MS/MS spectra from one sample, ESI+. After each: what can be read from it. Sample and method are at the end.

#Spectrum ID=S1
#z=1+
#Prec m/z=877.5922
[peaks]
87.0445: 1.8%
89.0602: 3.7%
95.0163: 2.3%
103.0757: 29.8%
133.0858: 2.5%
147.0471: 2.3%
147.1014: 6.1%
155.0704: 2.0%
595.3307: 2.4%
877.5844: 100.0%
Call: Ion C44H86NaO15+, likely [M+Na]+ of C44H86O15; structure open. This ion alone may not settle the call. Confidence 0.81. Retention 485 s.

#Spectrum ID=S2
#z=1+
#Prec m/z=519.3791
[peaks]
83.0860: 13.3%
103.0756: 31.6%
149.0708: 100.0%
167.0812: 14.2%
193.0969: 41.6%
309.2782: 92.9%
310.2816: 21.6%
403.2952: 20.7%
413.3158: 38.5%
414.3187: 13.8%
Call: Tentative formulas, best first: C30H51N2O5+ (88% of fragment height). Small ions: 83.0860 C6H11+. Retention 482 s.

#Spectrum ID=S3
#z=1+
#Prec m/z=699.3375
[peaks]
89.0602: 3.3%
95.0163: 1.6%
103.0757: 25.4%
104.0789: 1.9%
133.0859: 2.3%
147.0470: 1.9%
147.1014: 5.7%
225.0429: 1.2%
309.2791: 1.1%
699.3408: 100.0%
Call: Tentative formulas, best first: C33H56NaO12S+ (89% of fragment height); C35H55O12S+ (89% of fragment height). Small ions: 89.0602 C4H9O2+. Retention 514 s.

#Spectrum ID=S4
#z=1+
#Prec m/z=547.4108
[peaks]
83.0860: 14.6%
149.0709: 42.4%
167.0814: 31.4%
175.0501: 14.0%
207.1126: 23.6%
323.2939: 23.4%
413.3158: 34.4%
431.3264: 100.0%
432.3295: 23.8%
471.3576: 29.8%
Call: Ion formula probably C32H55N2O5+. Confidence 0.85. Retention 504 s.

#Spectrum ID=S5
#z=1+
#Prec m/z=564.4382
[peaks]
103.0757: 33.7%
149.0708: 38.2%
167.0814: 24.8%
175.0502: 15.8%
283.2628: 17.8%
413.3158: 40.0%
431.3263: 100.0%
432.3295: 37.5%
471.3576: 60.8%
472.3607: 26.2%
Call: Ion formula probably C32H58N3O5+. This ion alone may not settle the call. Confidence 0.75. Retention 489 s.

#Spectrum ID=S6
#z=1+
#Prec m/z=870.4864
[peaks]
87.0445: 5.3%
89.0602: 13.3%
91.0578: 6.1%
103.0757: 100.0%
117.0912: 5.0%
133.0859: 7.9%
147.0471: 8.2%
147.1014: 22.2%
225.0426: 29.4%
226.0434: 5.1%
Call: Small ions: 89.0602 C4H9O2+, 87.0445 C4H7O2+. Retention 499 s.

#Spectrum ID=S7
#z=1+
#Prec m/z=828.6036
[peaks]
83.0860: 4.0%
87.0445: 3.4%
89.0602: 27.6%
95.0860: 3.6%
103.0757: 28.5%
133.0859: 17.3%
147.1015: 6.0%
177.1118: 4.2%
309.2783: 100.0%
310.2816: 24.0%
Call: Tentatively CCCCCCCCC=CCCCCCCCC(=O)OCCOCCOCCOCCOCCOCCOCCOCCOCCOCCOCCOCCO or a related isomer (C42H82O14, [M+NH4]+). Confidence 0.66. Retention 491 s.
Candidates for C42H82O14 [M+NH4]+, with the chance of each: CCCCCCCCC=CCCCCCCCC(=O)OCCOCCOCCOCCOCCOCCOCCOCCOCCOCCOCCOCCO 66%; other 34%

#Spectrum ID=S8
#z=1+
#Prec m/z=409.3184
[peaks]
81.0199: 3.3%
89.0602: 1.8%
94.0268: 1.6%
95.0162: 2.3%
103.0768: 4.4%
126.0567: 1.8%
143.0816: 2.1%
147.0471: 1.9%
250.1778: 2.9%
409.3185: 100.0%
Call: Composition C25H42N2NaO+; not identified further. This ion alone may not settle the call. Retention 493 s.

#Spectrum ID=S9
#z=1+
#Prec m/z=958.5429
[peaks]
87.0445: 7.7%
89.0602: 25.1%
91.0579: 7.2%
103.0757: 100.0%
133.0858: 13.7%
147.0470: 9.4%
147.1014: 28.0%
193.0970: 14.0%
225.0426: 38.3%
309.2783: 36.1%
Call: Small ions: 89.0602 C4H9O2+, 87.0445 C4H7O2+. Retention 498 s.

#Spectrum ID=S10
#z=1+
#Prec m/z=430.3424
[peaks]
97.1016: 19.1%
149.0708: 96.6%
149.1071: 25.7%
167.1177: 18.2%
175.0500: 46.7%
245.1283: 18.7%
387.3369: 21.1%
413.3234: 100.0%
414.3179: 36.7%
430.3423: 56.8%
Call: Fragment formulas: 387.3369 C25H43N2O+, 245.1283 C14H17N2O2+, 175.0500 C9H7N2O2+, 149.1071 C9H13N2+, 149.0708 C8H9N2O+, 97.1016 C7H13+. Ion C26H44N3O2+, likely [M+H]+ of C26H43N3O2; structure open. Confidence 0.77. Retention 467 s.

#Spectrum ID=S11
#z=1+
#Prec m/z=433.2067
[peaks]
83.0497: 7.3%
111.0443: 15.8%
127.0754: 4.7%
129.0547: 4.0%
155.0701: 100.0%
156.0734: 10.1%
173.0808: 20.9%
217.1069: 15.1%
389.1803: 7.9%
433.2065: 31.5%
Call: [M+H]+ of C20H32O10; best candidate, uncertain: 1,4,7,14,17,20-hexaoxacyclohexacosane-8,13,21,26-tetrone, O=C1CCCCC(=O)OCCOCCOC(=O)CCCCC(=O)OCCOCCO1. Confidence 0.67. Retention 501 s.
Candidates for C20H32O10 [M+H]+, with the chance of each: 1,4,7,14,17,20-hexaoxacyclohexacosane-8,13,21,26-tetrone, O=C1CCCCC(=O)OCCOCCOC(=O)CCCCC(=O)OCCOCCO1 67%; other 33%

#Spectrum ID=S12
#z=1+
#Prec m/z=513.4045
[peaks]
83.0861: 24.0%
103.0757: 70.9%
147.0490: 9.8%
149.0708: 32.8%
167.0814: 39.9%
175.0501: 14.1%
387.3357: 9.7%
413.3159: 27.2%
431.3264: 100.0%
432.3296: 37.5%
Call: Ion formula probably C32H53N2O3+. Confidence 0.60. Retention 514 s.

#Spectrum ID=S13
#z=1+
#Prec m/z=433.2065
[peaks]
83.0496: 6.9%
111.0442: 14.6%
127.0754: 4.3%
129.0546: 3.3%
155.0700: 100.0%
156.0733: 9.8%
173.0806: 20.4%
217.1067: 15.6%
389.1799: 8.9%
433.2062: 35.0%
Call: [M+H]+ of C20H32O10; best candidate, uncertain: 1,4,7,14,17,20-hexaoxacyclohexacosane-8,13,21,26-tetrone, O=C1CCCCC(=O)OCCOCCOC(=O)CCCCC(=O)OCCOCCO1. Confidence 0.67. Retention 477 s.
Candidates for C20H32O10 [M+H]+, with the chance of each: 1,4,7,14,17,20-hexaoxacyclohexacosane-8,13,21,26-tetrone, O=C1CCCCC(=O)OCCOCCOC(=O)CCCCC(=O)OCCOCCO1 67%; other 33%

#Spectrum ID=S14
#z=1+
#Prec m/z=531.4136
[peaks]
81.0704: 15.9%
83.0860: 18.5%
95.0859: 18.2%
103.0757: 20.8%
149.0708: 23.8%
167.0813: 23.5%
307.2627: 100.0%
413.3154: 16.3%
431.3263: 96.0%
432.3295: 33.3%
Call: Ion C32H55N2O4+, likely [M+H]+ of C32H54N2O4; structure open. This scan alone may not settle the call. Confidence 0.77. Retention 506 s.

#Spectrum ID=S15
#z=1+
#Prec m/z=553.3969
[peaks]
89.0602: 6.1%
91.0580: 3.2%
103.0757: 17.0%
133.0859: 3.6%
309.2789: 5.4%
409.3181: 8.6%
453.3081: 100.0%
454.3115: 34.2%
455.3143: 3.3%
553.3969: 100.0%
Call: Ion C32H54N2NaO4+, likely [M+Na]+ of C32H54N2O4; structure open. This ion alone may not settle the call. Confidence 0.83. Retention 504 s.

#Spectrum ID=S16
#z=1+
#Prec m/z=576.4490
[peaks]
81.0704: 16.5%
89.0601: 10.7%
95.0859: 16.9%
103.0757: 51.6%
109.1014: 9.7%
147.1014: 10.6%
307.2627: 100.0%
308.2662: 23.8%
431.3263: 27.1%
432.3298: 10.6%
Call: Small ions: 95.0859 C7H11+, 89.0601 C4H9O2+, 81.0704 C6H9+. Retention 504 s.

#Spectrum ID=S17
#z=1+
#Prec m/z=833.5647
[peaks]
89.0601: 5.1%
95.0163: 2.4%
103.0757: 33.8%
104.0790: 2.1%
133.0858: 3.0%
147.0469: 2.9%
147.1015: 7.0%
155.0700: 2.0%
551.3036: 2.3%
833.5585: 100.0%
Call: Tentatively CCCCCCCCC=CCCCCCCCC(=O)OCCOCCOCCOCCOCCOCCOCCOCCOCCOCCOCCOCCO or a related isomer (C42H82O14, [M+Na]+). This ion alone may not settle the call. Confidence 0.59. Retention 486 s.

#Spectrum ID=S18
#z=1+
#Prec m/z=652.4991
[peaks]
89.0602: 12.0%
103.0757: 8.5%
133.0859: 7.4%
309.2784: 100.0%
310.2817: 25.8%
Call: Tentatively CCCCCCCCC=CCCCCCCCC(=O)OCCOCCOCCOCCOCCOCCOCCOCCO or a related isomer (C34H66O10, [M+NH4]+). Class: Fatty Acyls. Confidence 0.59. Retention 495 s.
Candidates for C34H66O10 [M+NH4]+, with the chance of each: CCCCCCCCC=CCCCCCCCC(=O)OCCOCCOCCOCCOCCOCCOCCOCCO 59%; other 41%

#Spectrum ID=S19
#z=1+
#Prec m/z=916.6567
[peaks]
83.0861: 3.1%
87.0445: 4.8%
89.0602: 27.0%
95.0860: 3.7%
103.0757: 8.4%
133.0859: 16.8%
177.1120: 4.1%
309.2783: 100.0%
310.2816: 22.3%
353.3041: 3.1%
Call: Fragment formulas: 309.2783 C20H37O2+, 133.0859 C6H13O3+, 89.0602 C4H9O2+. Likely CCCCCCCCC=CCCCCCCCC(=O)OCCOCCOCCOCCOCCOCCOCCOCCOCCOCCOCCOCCOCCOCCO or a close isomer (C46H90O16, [M+NH4]+). Confidence 0.73. Retention 482 s.
Candidates for C46H90O16 [M+NH4]+, with the chance of each: CCCCCCCCC=CCCCCCCCC(=O)OCCOCCOCCOCCOCCOCCOCCOCCOCCOCCOCCOCCOCCOCCO 73%; other 27%

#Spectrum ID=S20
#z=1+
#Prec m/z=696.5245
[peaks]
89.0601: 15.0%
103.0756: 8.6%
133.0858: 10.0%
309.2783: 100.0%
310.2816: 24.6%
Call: Tentatively CCCCCCCCC=CCCCCCCCC(=O)OCCOCCOCCOCCOCCOCCOCCOCCOCCO or a related isomer (C36H70O11, [M+NH4]+). Confidence 0.65. Retention 493 s.
Candidates for C36H70O11 [M+NH4]+, with the chance of each: CCCCCCCCC=CCCCCCCCC(=O)OCCOCCOCCOCCOCCOCCOCCOCCOCCO 65%; other 35%

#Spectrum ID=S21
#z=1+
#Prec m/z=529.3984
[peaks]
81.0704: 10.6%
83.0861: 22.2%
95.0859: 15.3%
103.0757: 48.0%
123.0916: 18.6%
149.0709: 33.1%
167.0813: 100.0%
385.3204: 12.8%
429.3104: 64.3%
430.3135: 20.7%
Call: Ion formula probably C32H53N2O4+. Confidence 0.89. Retention 492 s.

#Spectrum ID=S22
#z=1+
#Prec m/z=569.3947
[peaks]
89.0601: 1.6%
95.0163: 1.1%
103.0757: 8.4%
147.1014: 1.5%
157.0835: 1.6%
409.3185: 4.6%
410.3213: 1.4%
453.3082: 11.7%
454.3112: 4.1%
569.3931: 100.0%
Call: Ion formula probably C32H54N2NaO5+. This ion alone may not settle the call. Confidence 0.81. Retention 503 s.

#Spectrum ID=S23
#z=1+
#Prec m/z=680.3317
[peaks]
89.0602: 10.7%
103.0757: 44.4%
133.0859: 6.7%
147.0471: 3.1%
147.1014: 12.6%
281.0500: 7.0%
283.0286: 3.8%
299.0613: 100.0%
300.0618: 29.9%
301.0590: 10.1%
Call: Reads as siloxane background ion. Confidence 0.95. Retention 470 s.

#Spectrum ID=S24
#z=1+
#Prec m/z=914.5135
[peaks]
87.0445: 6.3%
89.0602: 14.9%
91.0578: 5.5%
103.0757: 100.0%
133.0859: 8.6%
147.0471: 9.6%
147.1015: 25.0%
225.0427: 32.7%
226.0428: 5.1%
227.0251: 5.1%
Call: Small ions: 89.0602 C4H9O2+, 87.0445 C4H7O2+. Retention 497 s.

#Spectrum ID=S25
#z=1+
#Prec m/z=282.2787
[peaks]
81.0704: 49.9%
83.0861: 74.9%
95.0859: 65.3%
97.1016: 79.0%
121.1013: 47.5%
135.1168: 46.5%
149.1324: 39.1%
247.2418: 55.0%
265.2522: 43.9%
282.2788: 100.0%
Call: Assigned ions: 247.2418 C18H31+, 121.1013 C9H13+, 97.1016 C7H13+, 95.0859 C7H11+, 83.0861 C6H11+, 81.0704 C6H9+. A weak lead: FA 18:1 amide, C18H35NO, [M+H]+. Confidence 0.52. Retention 473 s.

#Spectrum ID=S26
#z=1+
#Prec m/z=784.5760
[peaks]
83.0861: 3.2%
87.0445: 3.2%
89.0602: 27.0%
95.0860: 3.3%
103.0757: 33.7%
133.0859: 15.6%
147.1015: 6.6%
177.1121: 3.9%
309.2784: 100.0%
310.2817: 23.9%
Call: Ion C40H82NO13+, likely [M+NH4]+ of C40H78O13; structure open. Confidence 0.80. Retention 493 s.
Candidates for C40H78O13 [M+NH4]+, with the chance of each: CCCCCCCCC=CCCCCCCCC(=O)OCCOCCOCCOCCOCCOCCOCCOCCOCCOCCOCCO (in silico) 11%; other 89%

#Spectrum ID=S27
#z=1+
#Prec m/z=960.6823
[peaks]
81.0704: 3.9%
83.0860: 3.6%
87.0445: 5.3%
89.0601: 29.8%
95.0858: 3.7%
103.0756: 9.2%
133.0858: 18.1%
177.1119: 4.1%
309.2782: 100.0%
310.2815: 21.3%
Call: Small ions: 89.0601 C4H9O2+, 87.0445 C4H7O2+. Retention 481 s.

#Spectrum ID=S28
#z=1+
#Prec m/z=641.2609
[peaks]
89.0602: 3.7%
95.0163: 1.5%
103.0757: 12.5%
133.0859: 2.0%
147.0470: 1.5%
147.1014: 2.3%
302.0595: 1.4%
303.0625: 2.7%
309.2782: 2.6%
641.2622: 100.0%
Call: Small ions: 89.0602 C4H9O2+. Retention 470 s.

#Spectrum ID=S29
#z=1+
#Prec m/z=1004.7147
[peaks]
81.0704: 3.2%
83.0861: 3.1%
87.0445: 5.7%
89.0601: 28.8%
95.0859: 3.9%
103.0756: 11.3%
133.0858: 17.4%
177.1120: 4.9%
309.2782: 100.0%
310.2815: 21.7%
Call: Small ions: 89.0601 C4H9O2+, 87.0445 C4H7O2+. Retention 480 s.

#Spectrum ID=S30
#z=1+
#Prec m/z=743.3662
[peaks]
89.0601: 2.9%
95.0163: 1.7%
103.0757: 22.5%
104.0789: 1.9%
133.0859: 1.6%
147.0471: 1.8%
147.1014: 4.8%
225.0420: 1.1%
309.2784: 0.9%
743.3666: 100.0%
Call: Tentative formulas, best first: C37H59O13S+ (91% of fragment height). Small ions: 89.0601 C4H9O2+. Retention 511 s.

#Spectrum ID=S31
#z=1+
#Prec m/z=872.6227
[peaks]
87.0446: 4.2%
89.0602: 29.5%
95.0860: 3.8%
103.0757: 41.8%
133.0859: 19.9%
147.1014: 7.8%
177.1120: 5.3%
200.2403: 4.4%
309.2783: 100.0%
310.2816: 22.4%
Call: Ion C44H90NO15+, likely [M+NH4]+ of C44H86O15; structure open. Confidence 0.82. Retention 490 s.
Candidates for C44H86O15 [M+NH4]+, with the chance of each: CCCCCCCCC=CCCCCCCCC(=O)OCCOCCOCCOCCOCCOCCOCCOCCOCCOCCOCCOCCOCCO (in silico) 21%; other 79%

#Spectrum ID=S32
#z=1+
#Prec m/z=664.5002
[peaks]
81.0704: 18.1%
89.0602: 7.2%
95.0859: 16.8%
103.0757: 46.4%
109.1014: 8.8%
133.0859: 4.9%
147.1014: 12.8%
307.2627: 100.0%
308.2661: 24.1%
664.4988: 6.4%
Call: Ion formula probably C35H70NO10+. Confidence 0.55. Retention 495 s.
Candidates for C35H66O10 [M+NH4]+, with the chance of each: CCCCCC=CCC=CCCCCCCCC(=O)OCCOCCOCCOCCOCCOCCOCCOCCOC (in silico) 14%; other 86%

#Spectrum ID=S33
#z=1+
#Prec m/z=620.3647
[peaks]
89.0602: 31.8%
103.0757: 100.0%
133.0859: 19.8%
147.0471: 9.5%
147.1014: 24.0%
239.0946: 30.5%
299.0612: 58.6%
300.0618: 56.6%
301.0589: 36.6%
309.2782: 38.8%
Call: Ion formula probably C30H54NO12+. This spectrum alone may not be enough to confirm it. Confidence 0.62. Retention 468 s.

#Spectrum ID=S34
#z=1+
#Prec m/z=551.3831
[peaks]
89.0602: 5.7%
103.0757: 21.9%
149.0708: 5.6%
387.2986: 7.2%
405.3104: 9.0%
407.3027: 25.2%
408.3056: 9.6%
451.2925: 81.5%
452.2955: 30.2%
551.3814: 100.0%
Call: Ion formula probably C32H52N2NaO4+. This ion alone may not settle the call. Confidence 0.66. Retention 492 s.

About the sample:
Organism or sample type: Homo sapiens
Mass spectrometer: Q Exactive
Study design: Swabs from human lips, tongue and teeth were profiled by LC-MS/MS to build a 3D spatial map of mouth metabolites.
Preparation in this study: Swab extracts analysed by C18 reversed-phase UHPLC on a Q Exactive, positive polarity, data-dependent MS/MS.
Method: C18 RP-UHPLC, Q Exactive, positive mode
Material: mouth swab
Title: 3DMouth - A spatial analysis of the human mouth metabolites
